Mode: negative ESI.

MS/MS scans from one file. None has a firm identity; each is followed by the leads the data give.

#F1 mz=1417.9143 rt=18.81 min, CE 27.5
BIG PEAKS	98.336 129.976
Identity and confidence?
Best ion formula, uncertain: C77H136NaO17P2-. Another ion of the same compound would help confirm this. Much of the strong signal is not assigned to this ion.

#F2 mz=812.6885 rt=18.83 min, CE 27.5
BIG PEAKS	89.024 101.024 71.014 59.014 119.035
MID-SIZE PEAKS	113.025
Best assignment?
Likely the lipid HexCer 42:1;O2 (C48H93NO8, [M-H]-). What was isolated is the M+2 isotope of that ion.

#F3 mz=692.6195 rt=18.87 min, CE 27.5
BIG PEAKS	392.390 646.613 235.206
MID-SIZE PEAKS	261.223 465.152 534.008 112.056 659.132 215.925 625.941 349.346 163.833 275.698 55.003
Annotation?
Ion formula C43H82NO5-; adduct and structure open.
